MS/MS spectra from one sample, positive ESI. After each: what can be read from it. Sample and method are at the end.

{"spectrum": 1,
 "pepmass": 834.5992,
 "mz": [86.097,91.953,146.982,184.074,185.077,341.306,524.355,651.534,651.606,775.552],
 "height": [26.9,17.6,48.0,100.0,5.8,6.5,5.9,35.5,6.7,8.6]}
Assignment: Best ion formula, uncertain: C46H86NNaO8P+. Likely class: Glycerophospholipids. (p = 0.63). Retention time: 13.9 min. Energy setting: 27.5.
Peak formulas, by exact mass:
  86.097 C5H12N+
  146.982 C2H5NaO4P+
  341.306 C21H41O3+

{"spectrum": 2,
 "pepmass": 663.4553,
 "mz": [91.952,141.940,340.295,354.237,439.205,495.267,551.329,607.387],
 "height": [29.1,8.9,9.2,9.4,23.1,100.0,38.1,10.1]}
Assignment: Likely Tris(2,4-di-tert-butylphenyl)phosphate, CC(C)(C)c1ccc(OP(=O)(Oc2ccc(C(C)(C)C)cc2C(C)(C)C)Oc2ccc(C(C)(C)C)cc2C(C)(C)C)c(C(C)(C)C)c1 or a close isomer (C42H63O4P, [M+H]+). Likely class: Organic phosphoric acids and derivatives. (p = 0.73) The spectrum may be mixed. Retention time: 14.1 min. Energy setting: 27.5.
Structure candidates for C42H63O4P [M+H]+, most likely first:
  Tris(2,4-di-tert-butylphenyl)phosphate, CC(C)(C)c1ccc(OP(=O)(Oc2ccc(C(C)(C)C)cc2C(C)(C)C)Oc2ccc(C(C)(C)C)cc2C(C)(C)C)c(C(C)(C)C)c1 (0.48)
  tris(3,5-ditert-butylphenyl) phosphate, CC(C)(C)c1cc(OP(=O)(Oc2cc(C(C)(C)C)cc(C(C)(C)C)c2)Oc2cc(C(C)(C)C)cc(C(C)(C)C)c2)cc(C(C)(C)C)c1 (0.04)
  other (0.48)
Peak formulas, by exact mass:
  439.205 C26H32O4P+
  495.267 C30H40O4P+
  551.329 C34H48O4P+

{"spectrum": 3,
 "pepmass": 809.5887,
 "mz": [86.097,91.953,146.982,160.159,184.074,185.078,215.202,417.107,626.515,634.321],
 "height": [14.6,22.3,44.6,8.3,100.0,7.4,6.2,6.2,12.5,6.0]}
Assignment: Best ion formula, uncertain: C46H83NO8P+. Likely class: Glycerophospholipids. The selected precursor is its M+1 isotope peak. (p = 0.90). Retention time: 14.1 min. Energy setting: 27.5.

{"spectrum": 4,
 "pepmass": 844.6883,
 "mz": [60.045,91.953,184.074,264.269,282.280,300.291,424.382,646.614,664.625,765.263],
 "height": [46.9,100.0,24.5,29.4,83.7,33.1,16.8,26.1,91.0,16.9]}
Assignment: The ion is C48H94NO10+. (p = 0.98). Retention time: 14.0 min. Energy setting: 27.5.
Peak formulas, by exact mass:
  60.045 C2H6NO+
  264.269 C18H34N+
  282.280 C18H36NO+
  300.291 C18H38NO2+
  424.382 C26H50NO3+
  646.614 C42H80NO3+
  664.625 C42H82NO4+

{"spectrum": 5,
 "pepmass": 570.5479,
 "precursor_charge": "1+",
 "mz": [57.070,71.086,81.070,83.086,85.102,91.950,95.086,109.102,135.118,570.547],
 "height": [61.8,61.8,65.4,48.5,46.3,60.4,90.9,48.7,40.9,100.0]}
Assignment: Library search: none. Ranked ion formulas (unconfirmed): C35H72NO4+ (83% of fragment height). Low-mass fragments fit 135.118 C10H15+, 109.102 C8H13+, 85.102 C6H13+, 83.086 C6H11+, 81.070 C6H9+, 71.086 C5H11+, 57.070 C4H9+. Retention time: 13.8 min. Energy setting: 27.5.

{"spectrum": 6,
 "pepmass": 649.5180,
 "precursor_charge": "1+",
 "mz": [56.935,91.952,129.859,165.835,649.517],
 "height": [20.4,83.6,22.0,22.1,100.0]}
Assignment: The ion is C41H70NaO4+. This ion alone may not settle the call. Some main peaks are unassigned, so the spectrum may be mixed. Retention time: 14.1 min. Energy setting: 27.5.

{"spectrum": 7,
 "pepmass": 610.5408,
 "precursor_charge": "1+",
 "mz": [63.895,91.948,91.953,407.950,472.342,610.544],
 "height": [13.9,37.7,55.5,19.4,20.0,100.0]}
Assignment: Likely inorganic or metal-containing ion. (p = 0.65). Retention time: 13.9 min. Energy setting: 27.5.

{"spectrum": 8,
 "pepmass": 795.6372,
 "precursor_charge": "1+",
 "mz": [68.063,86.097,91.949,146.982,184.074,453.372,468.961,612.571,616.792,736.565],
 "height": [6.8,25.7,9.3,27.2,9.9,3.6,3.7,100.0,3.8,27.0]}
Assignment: Likely the lipid SM 39:1;O2 (C44H89N2O6P, [M+Na]+). (p = 0.80). Retention time: 14.1 min. Energy setting: 27.5.
Peak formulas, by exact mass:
  86.097 C5H12N+
  146.982 C2H5NaO4P+
  736.565 C41H80NNaO6P+ (loss of C3H9N)

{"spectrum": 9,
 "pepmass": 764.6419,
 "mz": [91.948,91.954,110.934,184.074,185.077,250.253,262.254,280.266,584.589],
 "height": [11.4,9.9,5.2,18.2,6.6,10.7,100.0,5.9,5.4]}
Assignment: Likely the lipid HexCer 40:2;O2 (C46H87NO8, [M+H-H2O]+). (p = 0.77). Retention time: 13.9 min. Energy setting: 27.5.
Peak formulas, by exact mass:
  250.253 C17H32N+
  262.254 C18H32N+
  280.266 C18H34NO+

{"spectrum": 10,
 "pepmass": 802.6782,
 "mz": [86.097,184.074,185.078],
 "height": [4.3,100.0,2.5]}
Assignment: Tentatively the lipid SM 40:2;O2 (C45H89N2O6P, [M+NH4]+). This ion alone may not settle the call. (p = 0.53) The spectrum may be mixed. Retention time: 14.0 min. Energy setting: 27.5.
Peak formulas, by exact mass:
  86.097 C5H12N+

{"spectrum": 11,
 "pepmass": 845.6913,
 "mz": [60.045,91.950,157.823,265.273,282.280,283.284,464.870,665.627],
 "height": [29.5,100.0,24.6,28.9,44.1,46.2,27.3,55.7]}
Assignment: Best ion formula, uncertain: C48H94NO10+. The selected precursor is its M+1 isotope peak. Retention time: 14.0 min. Energy setting: 27.5.

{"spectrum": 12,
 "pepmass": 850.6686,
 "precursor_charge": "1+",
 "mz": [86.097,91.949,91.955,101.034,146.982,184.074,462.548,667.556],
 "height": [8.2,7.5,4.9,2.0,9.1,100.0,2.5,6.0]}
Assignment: Likely the lipid PC O-42:5 (C50H92NO7P, [M+H]+). (p = 0.86). Retention time: 13.9 min. Energy setting: 27.5.
Peak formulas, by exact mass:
  86.097 C5H12N+
  184.074 C5H15NO4P+

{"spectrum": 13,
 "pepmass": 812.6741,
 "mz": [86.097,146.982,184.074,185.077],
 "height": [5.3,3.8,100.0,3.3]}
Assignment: Likely the lipid SM 42:3;O2 (C47H91N2O6P, [M+H]+). The selected precursor is its M+1 isotope peak. (p = 0.88) The spectrum may be mixed. Retention time: 13.8 min. Energy setting: 27.5.

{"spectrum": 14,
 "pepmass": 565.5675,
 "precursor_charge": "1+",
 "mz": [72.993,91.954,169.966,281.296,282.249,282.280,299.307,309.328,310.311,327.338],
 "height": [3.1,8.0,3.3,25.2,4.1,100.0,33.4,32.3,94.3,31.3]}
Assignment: Likely N-[2-(hexadecanoylamino)ethyl]octadecanamide, CCCCCCCCCCCCCCCCCC(=O)NCCNC(=O)CCCCCCCCCCCCCCC or a close isomer (C36H72N2O2, [M+H]+). Likely class: Fatty Acyls. (p = 0.73). Retention time: 13.8 min. Energy setting: 27.5.
Structure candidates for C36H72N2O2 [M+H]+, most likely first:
  N-[2-(hexadecanoylamino)ethyl]octadecanamide, CCCCCCCCCCCCCCCCCC(=O)NCCNC(=O)CCCCCCCCCCCCCCC (0.73)
  other (0.27)
Peak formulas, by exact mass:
  281.296 C18H37N2+
  282.280 C18H36NO+
  299.307 C18H39N2O+
  309.328 C20H41N2+
  310.311 C20H40NO+
  327.338 C20H43N2O+

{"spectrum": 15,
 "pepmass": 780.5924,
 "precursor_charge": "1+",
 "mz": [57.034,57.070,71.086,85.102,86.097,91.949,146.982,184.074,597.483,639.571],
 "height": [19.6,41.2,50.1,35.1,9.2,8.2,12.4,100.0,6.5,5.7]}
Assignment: Best ion formula, uncertain: C45H83NO7P+. Likely class: Glycerophospholipids. (p = 0.84). Retention time: 13.9 min. Energy setting: 27.5.
Peak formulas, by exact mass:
  57.034 C3H5O+
  57.070 C4H9+
  71.086 C5H11+
  85.102 C6H13+
  86.097 C5H12N+
  184.074 C5H15NO4P+
  597.483 C32H70O7P+
  639.571 C43H75O3+

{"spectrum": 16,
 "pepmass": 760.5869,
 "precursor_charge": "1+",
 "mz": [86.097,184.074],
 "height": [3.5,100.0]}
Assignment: C42H83NO8P+; most likely C42H82NO8P as [M+H]+. No structure assigned. Likely class: Glycerophospholipids. (p = 0.90). Retention time: 14.0 min. Energy setting: 27.5.
Peak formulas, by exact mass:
  184.074 C5H15NO4P+

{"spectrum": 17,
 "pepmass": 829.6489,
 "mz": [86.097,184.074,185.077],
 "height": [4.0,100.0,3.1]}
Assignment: Best ion formula, uncertain: C47H91NO8P+. The spectrum may be mixed. Retention time: 14.1 min. Energy setting: 27.5.

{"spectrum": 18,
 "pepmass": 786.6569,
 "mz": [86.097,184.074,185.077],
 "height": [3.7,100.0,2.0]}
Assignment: Likely the lipid SM 40:2;O2 (C45H89N2O6P, [M+H]+). The selected precursor is its M+1 isotope peak. (p = 0.83) The spectrum may be mixed. Retention time: 13.8 min. Energy setting: 27.5.

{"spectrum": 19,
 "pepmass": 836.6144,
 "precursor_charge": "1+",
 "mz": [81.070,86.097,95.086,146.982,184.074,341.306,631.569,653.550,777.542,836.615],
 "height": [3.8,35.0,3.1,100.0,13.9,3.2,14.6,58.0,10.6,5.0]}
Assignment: C46H88NNaO8P+; most likely C46H88NO8P as [M+Na]+. No structure assigned. Likely class: Glycerophospholipids. (p = 0.87). Retention time: 13.8 min. Energy setting: 27.5.
Peak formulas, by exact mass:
  86.097 C5H12N+
  146.982 C2H5NaO4P+
  777.542 C43H79NaO8P+ (loss of C3H9N)
  836.615 C46H88NNaO8P+ (precursor)

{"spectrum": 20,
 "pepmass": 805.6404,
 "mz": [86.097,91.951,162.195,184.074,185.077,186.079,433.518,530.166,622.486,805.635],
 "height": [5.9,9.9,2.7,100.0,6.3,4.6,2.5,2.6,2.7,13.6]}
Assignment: Tentatively the lipid PC 36:1 (C44H86NO8P, [M+NH4]+). This ion alone may not settle the call. (p = 0.56) The spectrum may be mixed. Retention time: 14.0 min. Energy setting: 27.5.
Peak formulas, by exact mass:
  86.097 C5H12N+
  184.074 C5H15NO4P+

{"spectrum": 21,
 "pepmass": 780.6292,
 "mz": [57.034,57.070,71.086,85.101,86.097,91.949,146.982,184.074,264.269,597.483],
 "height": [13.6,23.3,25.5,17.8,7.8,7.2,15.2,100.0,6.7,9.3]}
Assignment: Best ion formula, uncertain: C46H87NO6P+. This ion alone may not settle the call. (p = 0.72) The spectrum may be mixed. Retention time: 13.9 min. Energy setting: 27.5.
Peak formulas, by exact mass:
  57.034 C3H5O+
  57.070 C4H9+
  71.086 C5H11+
  85.101 C6H13+
  86.097 C5H12N+
  184.074 C5H15NO4P+
  264.269 C18H34N+

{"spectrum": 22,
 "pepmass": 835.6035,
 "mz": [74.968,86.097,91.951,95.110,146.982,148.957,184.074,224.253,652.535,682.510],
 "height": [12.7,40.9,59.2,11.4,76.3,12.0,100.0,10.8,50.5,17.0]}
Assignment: Likely the lipid PC 40:6 (C48H84NO8P, [M+H]+). The selected precursor is its M+1 isotope peak. (p = 0.75). Retention time: 13.9 min. Energy setting: 27.5.

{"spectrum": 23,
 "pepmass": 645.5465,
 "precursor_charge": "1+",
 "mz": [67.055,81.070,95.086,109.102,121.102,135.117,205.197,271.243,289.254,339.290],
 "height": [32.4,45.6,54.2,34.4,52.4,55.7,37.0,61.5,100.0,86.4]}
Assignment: C41H73O5+; most likely C41H72O5 as [M+H]+. No structure assigned. Likely class: Glycerolipids. (p = 0.88). Retention time: 14.1 min. Energy setting: 27.5.
Peak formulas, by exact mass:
  67.055 C5H7+
  81.070 C6H9+
  95.086 C7H11+
  109.102 C8H13+
  121.102 C9H13+
  135.117 C10H15+
  205.197 C15H25+
  271.243 C20H31+
  289.254 C20H33O+
  339.290 C21H39O3+

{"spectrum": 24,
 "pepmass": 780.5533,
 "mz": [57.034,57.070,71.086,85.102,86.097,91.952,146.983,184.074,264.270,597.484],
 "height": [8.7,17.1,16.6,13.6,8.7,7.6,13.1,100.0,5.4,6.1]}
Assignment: Best ion formula, uncertain: C42H80NNaO8P+. Likely class: Glycerophospholipids. This ion alone may not settle the call. (p = 0.87) The spectrum may be mixed. Retention time: 14.0 min. Energy setting: 27.5.
Peak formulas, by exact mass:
  57.034 C3H5O+
  57.070 C4H9+
  71.086 C5H11+
  85.102 C6H13+
  86.097 C5H12N+
  146.983 C2H5NaO4P+
  264.270 C18H34N+

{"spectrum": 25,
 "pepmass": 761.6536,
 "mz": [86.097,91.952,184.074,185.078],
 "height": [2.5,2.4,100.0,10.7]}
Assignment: C43H90N2O6P+; most likely C43H89N2O6P as [M+H]+. No structure assigned. (p = 0.88) The spectrum may be mixed. Retention time: 13.9 min. Energy setting: 27.5.
Peak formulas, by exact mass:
  184.074 C5H15NO4P+

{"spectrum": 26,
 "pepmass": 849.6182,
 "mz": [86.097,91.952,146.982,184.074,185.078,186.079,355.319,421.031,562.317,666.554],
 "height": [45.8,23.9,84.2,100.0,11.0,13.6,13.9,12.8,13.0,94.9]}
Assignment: Best ion formula, uncertain: C48H86N2O8P+. This ion alone may not settle the call. Retention time: 13.8 min. Energy setting: 27.5.

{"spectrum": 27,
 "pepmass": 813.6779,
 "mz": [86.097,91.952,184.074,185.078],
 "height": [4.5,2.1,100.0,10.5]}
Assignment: Likely the lipid SM 42:2;O2 (C47H93N2O6P, [M+H]+). A better scan would help confirm this. (p = 0.87) The spectrum may be mixed. Retention time: 13.8 min. Energy setting: 27.5.
Peak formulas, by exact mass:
  86.097 C5H12N+
  184.074 C5H15NO4P+

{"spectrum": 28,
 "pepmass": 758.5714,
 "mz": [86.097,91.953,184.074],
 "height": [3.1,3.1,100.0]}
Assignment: C42H81NO8P+; most likely C42H80NO8P as [M+H]+. No structure assigned. Likely class: Glycerophospholipids. (p = 0.74). Retention time: 14.1 min. Energy setting: 27.5.
Peak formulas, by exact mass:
  184.074 C5H15NO4P+

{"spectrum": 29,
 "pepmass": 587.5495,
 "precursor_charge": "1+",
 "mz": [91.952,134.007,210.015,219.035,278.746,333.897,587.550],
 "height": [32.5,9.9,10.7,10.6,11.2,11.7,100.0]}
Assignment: The ion is C36H72N2NaO2+. This ion alone may not settle the call. Retention time: 13.9 min. Energy setting: 27.5.

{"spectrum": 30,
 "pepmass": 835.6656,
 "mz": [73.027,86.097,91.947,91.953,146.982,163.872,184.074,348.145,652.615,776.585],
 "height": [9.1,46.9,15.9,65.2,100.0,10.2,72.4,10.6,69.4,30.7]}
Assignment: C47H93N2NaO6P+; most likely C47H93N2O6P as [M+Na]+. No structure assigned. (p = 0.89) The spectrum may be mixed. Retention time: 14.0 min. Energy setting: 27.5.
Peak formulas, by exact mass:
  86.097 C5H12N+
  146.982 C2H5NaO4P+

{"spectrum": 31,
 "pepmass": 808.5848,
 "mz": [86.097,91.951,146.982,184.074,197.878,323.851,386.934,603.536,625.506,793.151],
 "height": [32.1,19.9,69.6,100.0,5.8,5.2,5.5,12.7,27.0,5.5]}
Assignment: Best ion formula, uncertain: C44H84NNaO8P+. Likely class: Glycerophospholipids. A better scan would help confirm this. (p = 0.75). Retention time: 13.9 min. Energy setting: 27.5.
Peak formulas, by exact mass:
  86.097 C5H12N+
  146.982 C2H5NaO4P+

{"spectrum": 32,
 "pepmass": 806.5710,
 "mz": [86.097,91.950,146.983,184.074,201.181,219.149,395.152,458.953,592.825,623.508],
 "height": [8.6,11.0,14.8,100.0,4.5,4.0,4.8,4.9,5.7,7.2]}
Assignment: Likely the lipid PC 38:6 (C46H80NO8P, [M+H]+). A better scan would help confirm this. (p = 0.81). Retention time: 13.9 min. Energy setting: 27.5.
Peak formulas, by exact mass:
  86.097 C5H12N+
  184.074 C5H15NO4P+

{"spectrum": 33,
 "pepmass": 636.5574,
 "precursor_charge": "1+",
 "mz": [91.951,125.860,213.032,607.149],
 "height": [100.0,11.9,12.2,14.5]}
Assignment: Likely inorganic or metal-containing ion. (p = 0.65). Retention time: 14.0 min. Energy setting: 27.5.

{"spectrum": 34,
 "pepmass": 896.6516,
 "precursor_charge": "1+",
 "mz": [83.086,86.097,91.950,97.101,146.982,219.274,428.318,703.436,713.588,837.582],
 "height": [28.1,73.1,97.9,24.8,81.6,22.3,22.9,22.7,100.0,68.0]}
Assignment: C52H92NNaO7P+; most likely C52H92NO7P as [M+Na]+. No structure assigned. Likely class: Glycerophospholipids. (p = 0.86). Retention time: 14.1 min. Energy setting: 27.5.
Peak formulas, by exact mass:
  83.086 C6H11+
  86.097 C5H12N+
  97.101 C7H13+
  146.982 C2H5NaO4P+
  837.582 C49H83NaO7P+ (loss of C3H9N)

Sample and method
Organism: Mus musculus
MS platform: Thermo Q Exactive Orbitrap
Medium: linoleic acid-enriched diet
Treatment: vehicle
Material: blood plasma
Sample: chromatography: Reversed phase; Thermo Acclaim C30 (150 x 2.1mm,3um); diet: LA
Project: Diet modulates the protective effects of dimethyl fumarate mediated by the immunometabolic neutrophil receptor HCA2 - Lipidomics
